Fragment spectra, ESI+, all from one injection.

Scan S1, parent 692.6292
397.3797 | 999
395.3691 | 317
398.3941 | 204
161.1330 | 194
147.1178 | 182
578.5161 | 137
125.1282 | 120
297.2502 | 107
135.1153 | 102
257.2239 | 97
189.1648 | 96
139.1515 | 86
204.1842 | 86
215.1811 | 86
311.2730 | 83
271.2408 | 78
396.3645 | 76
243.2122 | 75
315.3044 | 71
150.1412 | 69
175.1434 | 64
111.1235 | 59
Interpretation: Ion formula C47H82NO2+; adduct and structure open. A better scan would help confirm this. Elutes at 542 s. CE 20.

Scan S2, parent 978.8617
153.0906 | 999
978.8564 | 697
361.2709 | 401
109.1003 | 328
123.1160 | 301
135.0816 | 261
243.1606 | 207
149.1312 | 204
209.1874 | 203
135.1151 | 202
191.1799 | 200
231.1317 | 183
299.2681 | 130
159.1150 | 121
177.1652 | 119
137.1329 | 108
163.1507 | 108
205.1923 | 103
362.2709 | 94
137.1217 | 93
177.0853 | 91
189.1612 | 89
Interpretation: Low-mass fragments fit 137.1329 C10H17+, 135.0816 C9H11O+. Elutes at 548 s. CE 20.

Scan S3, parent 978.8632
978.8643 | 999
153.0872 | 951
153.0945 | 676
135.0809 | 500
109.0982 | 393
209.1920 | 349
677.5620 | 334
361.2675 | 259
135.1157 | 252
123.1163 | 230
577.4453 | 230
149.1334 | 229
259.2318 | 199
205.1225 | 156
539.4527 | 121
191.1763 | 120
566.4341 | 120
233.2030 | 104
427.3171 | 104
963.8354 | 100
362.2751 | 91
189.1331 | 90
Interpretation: Low-mass fragments fit 149.1334 C11H17+, 123.1163 C9H15+. Elutes at 547 s. CE 20.

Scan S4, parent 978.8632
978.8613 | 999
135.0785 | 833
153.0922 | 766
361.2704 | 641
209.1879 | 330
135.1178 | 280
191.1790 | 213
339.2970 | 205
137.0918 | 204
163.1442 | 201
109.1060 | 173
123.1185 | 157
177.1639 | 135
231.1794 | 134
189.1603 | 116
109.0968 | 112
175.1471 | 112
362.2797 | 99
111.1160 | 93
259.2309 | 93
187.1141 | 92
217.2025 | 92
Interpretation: Low-mass fragments fit 153.0922 C9H13O2+, 111.1160 C8H15+. Elutes at 547 s. CE 20.

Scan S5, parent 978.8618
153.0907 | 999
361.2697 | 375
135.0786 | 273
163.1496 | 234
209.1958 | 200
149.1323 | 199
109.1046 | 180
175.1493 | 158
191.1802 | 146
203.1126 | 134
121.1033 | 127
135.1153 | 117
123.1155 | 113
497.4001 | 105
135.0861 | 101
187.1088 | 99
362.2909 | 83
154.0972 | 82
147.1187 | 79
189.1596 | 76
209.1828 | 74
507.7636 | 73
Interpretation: Low-mass fragments fit 149.1323 C11H17+. Elutes at 550 s. CE 20.

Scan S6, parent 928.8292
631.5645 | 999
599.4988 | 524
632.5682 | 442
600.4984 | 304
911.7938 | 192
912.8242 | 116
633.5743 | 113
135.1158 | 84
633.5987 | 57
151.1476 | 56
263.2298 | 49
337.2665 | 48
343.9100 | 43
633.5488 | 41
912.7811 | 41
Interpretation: Ion formula C59H110NO6+; adduct and structure open. A better scan would help confirm this. Elutes at 548 s. CE 20.

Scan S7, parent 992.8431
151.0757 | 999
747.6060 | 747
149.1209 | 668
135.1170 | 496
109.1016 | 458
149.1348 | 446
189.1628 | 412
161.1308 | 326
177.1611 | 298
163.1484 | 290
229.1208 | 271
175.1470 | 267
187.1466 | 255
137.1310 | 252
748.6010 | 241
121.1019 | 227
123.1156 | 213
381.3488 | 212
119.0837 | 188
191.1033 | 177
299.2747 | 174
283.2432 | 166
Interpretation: Low-mass fragments fit 163.1484 C12H19+, 109.1016 C8H13+. Elutes at 550 s. CE 20.

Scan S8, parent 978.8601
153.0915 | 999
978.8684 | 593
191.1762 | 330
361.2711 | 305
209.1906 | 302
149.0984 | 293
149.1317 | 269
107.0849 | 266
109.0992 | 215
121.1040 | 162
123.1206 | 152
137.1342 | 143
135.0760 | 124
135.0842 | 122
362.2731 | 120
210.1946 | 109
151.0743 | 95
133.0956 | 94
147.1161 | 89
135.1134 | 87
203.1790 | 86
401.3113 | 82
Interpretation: No annotation. Elutes at 549 s. CE 20.

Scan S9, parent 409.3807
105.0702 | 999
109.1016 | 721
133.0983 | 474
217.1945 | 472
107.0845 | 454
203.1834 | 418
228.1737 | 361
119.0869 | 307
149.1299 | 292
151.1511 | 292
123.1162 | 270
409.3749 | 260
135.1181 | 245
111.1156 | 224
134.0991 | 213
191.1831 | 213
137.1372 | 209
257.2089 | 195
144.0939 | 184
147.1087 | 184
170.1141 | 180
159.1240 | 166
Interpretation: Best ion formula, uncertain: C30H49+. Elutes at 543 s. CE 20.

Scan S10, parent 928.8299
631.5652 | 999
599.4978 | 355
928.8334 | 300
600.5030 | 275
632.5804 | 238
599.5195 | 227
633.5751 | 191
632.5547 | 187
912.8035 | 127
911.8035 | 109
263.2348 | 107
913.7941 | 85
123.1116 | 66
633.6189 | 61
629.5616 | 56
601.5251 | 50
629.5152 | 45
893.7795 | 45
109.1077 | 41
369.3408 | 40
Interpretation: Ion formula C59H110NO6+; adduct and structure open. Class: Glycerolipids. A better scan would help confirm this. Confidence 0.94. Elutes at 545 s. CE 20.
Peak assignments: 600.5030 = C38H66NO4+; 629.5152 = C40H69O5+; 631.5652 = C41H75O4+; 632.5804 = C37H78NO6+; 633.6189 = C42H81O3+; 911.8035 = C59H107O6+; 912.8035 = C58H106NO6+; 928.8334 = C59H110NO6+ precursor

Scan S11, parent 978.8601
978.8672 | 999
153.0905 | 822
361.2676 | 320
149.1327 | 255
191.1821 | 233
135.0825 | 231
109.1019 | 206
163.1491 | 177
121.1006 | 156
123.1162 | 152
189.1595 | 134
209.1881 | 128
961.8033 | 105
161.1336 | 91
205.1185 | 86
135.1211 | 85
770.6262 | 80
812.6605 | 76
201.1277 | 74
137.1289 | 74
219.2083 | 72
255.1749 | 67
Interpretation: Low-mass fragments fit 163.1491 C12H19+, 161.1336 C12H17+, 149.1327 C11H17+, 109.1019 C8H13+. Elutes at 548 s. CE 20.

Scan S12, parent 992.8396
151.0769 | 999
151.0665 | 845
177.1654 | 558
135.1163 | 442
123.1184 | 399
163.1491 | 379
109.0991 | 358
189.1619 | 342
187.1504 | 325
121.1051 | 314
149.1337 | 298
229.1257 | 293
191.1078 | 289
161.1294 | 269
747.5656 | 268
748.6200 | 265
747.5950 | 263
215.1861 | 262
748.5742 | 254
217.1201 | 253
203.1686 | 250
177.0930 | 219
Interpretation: Low-mass fragments fit 163.1491 C12H19+, 149.1337 C11H17+. Elutes at 551 s. CE 20.

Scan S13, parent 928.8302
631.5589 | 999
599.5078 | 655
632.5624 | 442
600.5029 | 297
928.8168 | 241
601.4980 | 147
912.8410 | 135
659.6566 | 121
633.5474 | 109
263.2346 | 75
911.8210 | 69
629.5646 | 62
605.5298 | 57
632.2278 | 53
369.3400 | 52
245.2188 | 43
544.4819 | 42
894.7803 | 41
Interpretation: Ion formula C59H110NO6+; adduct and structure open. Class: Glycerolipids. Confidence 0.96. Elutes at 548 s. CE 20.
Peak assignments: 599.5078 = C39H67O4+; 600.5029 = C38H66NO4+; 633.5474 = C40H73O5+

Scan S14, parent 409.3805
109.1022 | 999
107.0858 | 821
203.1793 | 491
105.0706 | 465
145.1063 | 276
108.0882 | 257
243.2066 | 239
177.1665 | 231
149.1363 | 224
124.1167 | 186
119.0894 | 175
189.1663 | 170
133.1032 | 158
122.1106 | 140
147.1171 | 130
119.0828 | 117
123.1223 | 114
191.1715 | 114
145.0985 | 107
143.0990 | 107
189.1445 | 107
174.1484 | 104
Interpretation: Best ion formula, uncertain: C30H49+. Elutes at 543 s. CE 20.

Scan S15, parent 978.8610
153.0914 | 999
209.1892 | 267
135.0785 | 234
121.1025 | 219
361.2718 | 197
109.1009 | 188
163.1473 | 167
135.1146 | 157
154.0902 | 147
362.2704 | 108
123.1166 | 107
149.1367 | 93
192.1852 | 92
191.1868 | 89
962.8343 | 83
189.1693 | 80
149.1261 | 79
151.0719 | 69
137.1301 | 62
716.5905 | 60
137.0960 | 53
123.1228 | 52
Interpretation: Low-mass fragments fit 123.1166 C9H15+, 109.1009 C8H13+. Elutes at 551 s. CE 20.

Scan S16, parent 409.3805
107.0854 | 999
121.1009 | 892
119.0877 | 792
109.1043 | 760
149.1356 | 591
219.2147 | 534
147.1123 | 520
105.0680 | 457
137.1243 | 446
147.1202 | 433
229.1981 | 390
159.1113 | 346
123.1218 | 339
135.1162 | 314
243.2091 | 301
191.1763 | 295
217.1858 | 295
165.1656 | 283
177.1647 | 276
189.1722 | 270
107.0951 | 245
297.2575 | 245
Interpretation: Low-mass fragments fit 147.1123 C6H15N2O2+, 107.0854 C8H11+. Elutes at 543 s. CE 20.

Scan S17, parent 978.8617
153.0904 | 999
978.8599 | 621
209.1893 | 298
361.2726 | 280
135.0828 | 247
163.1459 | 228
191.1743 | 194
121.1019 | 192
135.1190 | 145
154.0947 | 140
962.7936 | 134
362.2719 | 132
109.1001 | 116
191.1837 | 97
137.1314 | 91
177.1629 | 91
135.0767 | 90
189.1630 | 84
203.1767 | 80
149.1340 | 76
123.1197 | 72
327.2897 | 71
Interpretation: Unknown. Elutes at 547 s. CE 20.

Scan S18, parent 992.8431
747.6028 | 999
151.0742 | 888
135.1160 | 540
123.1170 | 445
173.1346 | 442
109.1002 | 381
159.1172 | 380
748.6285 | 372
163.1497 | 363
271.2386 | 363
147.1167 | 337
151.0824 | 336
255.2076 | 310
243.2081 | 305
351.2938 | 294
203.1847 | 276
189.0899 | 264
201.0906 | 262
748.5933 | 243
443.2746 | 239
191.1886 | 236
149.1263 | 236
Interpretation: Low-mass fragments fit 159.1172 C12H15+, 147.1167 C11H15+, 123.1170 C9H15+. Elutes at 550 s. CE 20.

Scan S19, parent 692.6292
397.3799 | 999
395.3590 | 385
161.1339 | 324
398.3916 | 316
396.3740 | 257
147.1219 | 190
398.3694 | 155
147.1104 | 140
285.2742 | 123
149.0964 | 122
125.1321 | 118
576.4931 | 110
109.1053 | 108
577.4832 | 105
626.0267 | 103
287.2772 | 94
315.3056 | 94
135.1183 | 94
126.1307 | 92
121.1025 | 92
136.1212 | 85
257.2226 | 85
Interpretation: Ion C47H82NO2+, likely [M+NH4]+ of C47H78O2; structure open. A better scan would help confirm this. Confidence 0.87. Elutes at 542 s. CE 20.
Peak assignments: 125.1321 = C9H17+; 149.0964 = C10H13O+; 315.3056 = C23H39+; 396.3740 = C29H48+•; 397.3799 = C29H49+; 398.3916 = C29H50+•; 576.4931 = C40H64O2+•
Chance of each structure for C47H78O2 [M+NH4]+: CCCCCC=CCC=CCC=CCCCCC(=O)OC1CCC2(C)C(=CCC3C2CCC2(C)C(C(C)CCC(CC)C(C)C)CCC32)C1: 30%; CCC=CCC=CCC=CCCCCCCCC(=O)OC1CCC2(C)C3CCC4(C)C(CCC4C(C)CCC(C)C(C)C)C3=CCC2C1C (in silico): 4%; CCC=CCC=CCC=CCCCCCCCCC(=O)OC1CCC2(C)C(=CCC3C2CCC2(C)C(C(C)CCC(C)C(C)C)CCC32)C1: 4%; C=C(CCCC1CCC2C3CCC4C(C)(C)C(OC(=O)CCCCCCCC=CCC=CCCCCC)CCC45CC35CCC12C)C(C)C: 3%; C=C(CCC(C)C1CCC2(C)C3CCC4CC(OC(=O)CCCCCCCC=CCC=CCCCCC)CCC45CC35CCC12C)C(C)C: 3%; other: 56%

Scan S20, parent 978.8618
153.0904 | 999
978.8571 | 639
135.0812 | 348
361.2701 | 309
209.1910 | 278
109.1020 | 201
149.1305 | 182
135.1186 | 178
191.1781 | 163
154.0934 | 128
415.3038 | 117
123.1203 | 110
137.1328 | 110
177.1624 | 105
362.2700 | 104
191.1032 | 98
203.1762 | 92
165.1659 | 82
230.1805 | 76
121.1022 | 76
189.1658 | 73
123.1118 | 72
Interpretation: Low-mass fragments fit 137.1328 C10H17+, 135.0812 C9H11O+, 109.1020 C8H13+. Elutes at 550 s. CE 20.

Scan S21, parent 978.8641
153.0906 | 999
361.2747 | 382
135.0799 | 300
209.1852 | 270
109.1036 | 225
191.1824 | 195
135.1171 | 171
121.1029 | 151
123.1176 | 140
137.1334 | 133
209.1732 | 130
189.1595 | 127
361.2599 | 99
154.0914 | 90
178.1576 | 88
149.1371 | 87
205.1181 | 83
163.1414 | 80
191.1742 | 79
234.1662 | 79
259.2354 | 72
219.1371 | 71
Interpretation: Low-mass fragments fit 137.1334 C10H17+, 123.1176 C9H15+. Elutes at 549 s. CE 20.

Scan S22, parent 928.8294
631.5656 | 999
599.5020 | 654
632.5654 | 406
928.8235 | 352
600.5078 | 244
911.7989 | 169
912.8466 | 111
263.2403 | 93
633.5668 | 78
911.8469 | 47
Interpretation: Ion formula C59H110NO6+; adduct and structure open. A better scan would help confirm this. Confidence 0.91. Elutes at 546 s. CE 20.
Peak assignments: 599.5020 = C39H67O4+; 631.5656 = C41H75O4+; 632.5654 = C40H74NO4+; 928.8235 = C59H110NO6+ precursor

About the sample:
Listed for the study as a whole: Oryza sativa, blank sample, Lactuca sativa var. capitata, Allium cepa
MS platform: Waters Xevo G2 Q-Tof
Sample metadata: cultivar: Kujou futonegi; tissue: leaf, stem; organism: Allium fistulosum
Dataset: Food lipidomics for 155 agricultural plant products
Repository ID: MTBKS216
